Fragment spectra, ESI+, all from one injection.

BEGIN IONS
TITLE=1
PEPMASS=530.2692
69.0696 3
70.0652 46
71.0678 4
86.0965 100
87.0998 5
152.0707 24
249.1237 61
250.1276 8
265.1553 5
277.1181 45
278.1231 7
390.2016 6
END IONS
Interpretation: Low-mass fragments fit 152.0707 C8H10NO2+, 86.0965 C5H12N+, 70.0652 C4H8N+. Often a marker: 86.0965 (leucine or isoleucine immonium), 70.0652 (proline immonium); isomers are possible. No formula scored well. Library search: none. Retention time: 569 s.

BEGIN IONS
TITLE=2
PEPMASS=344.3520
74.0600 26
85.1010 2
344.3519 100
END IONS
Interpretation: Ion C21H46NO2+, likely [M+H]+ of C21H45NO2; structure open. Retention time: 985 s.
Fragment ions: 344.3519 precursor | 85.1010 C6H13+ | 74.0600 C3H8NO+
Structure candidates for C21H45NO2 [M+H]+, most likely first: 1-amino-3-octadecoxypropan-2-ol, CCCCCCCCCCCCCCCCCCOCC(O)CN: 0.11 | 2-amino-3-octadecoxypropan-1-ol, CCCCCCCCCCCCCCCCCCOCC(N)CO: 0.04 | other: 0.85

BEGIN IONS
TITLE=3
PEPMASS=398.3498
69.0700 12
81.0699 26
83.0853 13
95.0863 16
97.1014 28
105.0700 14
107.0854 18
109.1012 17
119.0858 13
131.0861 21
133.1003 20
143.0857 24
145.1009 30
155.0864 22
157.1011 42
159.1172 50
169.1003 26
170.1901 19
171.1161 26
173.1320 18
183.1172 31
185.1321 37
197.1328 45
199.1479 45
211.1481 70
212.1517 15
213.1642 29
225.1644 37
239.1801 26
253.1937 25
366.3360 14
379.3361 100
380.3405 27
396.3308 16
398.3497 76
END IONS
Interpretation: Low-mass fragments fit 170.1901 C11H24N+, 159.1172 C12H15+, 157.1011 C12H13+, 145.1009 C11H13+, 143.0857 C11H11+, 131.0861 C10H11+, 119.0858 C9H11+, 109.1012 C8H13+, 107.0854 C8H11+, 105.0700 C8H9+, 97.1014 C7H13+, 83.0853 C6H11+, 81.0699 C6H9+, 69.0700 C5H9+. No formula scored well. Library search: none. Retention time: 1101 s.

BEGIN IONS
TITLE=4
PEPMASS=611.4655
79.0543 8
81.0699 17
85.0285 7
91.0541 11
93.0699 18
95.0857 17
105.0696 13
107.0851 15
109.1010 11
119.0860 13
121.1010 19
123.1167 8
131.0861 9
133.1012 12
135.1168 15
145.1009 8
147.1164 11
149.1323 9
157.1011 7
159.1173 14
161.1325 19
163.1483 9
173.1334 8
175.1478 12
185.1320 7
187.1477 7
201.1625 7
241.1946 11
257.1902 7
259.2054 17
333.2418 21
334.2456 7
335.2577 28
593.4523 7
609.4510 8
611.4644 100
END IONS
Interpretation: Ion formula probably C39H63O5+. Retention time: 1155 s.
Fragment ions: 611.4644 precursor | 335.2577 C21H35O3+ | 333.2418 C21H33O3+ | 259.2054 C18H27O+ | 257.1902 C18H25O+ | 241.1946 C18H25+ | 187.1477 C14H19+ | 185.1320 C14H17+ | 175.1478 C13H19+ | 173.1334 C13H17+ | 163.1483 C12H19+ | 161.1325 C12H17+ | 159.1173 C12H15+ | 157.1011 C12H13+ | 149.1323 C11H17+ | 147.1164 C11H15+ | 145.1009 C11H13+ | 135.1168 C10H15+ | 133.1012 C10H13+ | 131.0861 C10H11+ | 123.1167 C9H15+ | 121.1010 C9H13+ | 119.0860 C9H11+ | 109.1010 C8H13+ | 107.0851 C8H11+ | 105.0696 C8H9+ | 95.0857 C7H11+ | 93.0699 C7H9+ | 91.0541 C7H7+ | 85.0285 C4H5O2+ | 81.0699 C6H9+ | 79.0543 C6H7+

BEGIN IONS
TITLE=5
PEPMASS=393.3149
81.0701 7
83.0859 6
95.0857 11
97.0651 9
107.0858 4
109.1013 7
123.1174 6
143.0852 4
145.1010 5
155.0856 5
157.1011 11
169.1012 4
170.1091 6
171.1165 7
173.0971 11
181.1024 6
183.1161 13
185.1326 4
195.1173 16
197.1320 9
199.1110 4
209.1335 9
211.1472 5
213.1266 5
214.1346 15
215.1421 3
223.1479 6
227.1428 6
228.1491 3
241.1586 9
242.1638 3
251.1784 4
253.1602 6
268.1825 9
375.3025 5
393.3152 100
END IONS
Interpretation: Ion formula probably C28H41O+. Retention time: 1170 s.
Fragment ions: 393.3152 precursor | 268.1825 C19H24O+• | 241.1586 C17H21O+ | 227.1428 C16H19O+ | 223.1479 C17H19+ | 214.1346 C15H18O+• | 209.1335 C16H17+ | 197.1320 C15H17+ | 195.1173 C15H15+ | 185.1326 C14H17+ | 181.1024 C14H13+ | 173.0971 C12H13O+ | 171.1165 C13H15+ | 170.1091 C13H14+• | 169.1012 C13H13+ | 157.1011 C12H13+ | 155.0856 C12H11+ | 145.1010 C11H13+ | 143.0852 C11H11+ | 123.1174 C9H15+ | 109.1013 C8H13+ | 107.0858 C8H11+ | 97.0651 C6H9O+ | 95.0857 C7H11+ | 83.0859 C6H11+ | 81.0701 C6H9+
Structure candidates for C28H40O [M+H]+, most likely first: Ergosta-4,6,8(14),22-tetraen-3-one, CC(C)C(C)C=CC(C)C1CCC2=C3C=CC4=CC(=O)CCC4(C)C3CCC21C: 0.27 | other: 0.73

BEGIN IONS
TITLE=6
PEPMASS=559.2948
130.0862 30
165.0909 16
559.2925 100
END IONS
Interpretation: Ion formula probably C33H45NaO4P+. This ion alone may not settle the call. Retention time: 1194 s.

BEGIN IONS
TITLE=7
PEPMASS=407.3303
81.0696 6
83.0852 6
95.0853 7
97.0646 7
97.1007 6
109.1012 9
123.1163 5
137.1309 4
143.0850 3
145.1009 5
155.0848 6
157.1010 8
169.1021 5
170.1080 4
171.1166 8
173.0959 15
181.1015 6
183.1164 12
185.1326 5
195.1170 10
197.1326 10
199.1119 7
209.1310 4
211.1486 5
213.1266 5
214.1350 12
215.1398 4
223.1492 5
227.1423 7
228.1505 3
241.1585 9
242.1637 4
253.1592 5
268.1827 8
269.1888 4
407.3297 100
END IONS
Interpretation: Low-mass fragments fit 171.1166 C13H15+, 157.1010 C12H13+, 145.1009 C11H13+, 109.1012 C8H13+, 97.1007 C7H13+, 97.0646 C6H9O+, 95.0853 C7H11+, 83.0852 C6H11+, 81.0696 C6H9+. No formula scored well. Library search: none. Retention time: 1211 s.

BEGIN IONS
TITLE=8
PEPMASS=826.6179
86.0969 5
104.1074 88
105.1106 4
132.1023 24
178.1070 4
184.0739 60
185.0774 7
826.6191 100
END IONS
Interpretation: Low-mass fragments fit 132.1023 C6H14NO2+, 104.1074 C5H14NO+, 86.0969 C5H12N+. Often a marker: 104.1074 (choline); isomers are possible. No formula scored well. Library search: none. Retention time: 1306 s.

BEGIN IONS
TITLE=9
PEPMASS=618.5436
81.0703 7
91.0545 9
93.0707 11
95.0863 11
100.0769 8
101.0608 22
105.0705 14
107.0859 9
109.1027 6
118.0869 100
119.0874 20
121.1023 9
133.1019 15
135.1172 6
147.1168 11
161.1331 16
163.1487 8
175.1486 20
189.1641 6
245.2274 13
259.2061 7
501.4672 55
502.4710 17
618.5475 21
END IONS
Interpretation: Low-mass fragments fit 163.1487 C12H19+, 161.1331 C12H17+, 147.1168 C11H15+, 135.1172 C10H15+, 133.1019 C10H13+, 118.0869 C5H12NO2+, 107.0859 C8H11+, 105.0705 C8H9+, 95.0863 C7H11+, 91.0545 C7H7+, 81.0703 C6H9+. Ranked ion formulas (unconfirmed): C39H72NO4+ 0.32. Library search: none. Retention time: 1405 s.

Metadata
Organism: Orbicella faveolata
Instrument: impact II
Preparation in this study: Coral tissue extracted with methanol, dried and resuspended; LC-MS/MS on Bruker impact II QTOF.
Run details: setting: Sand; health: SCTLD present; material: coral tissue extract; time: Winter
Project: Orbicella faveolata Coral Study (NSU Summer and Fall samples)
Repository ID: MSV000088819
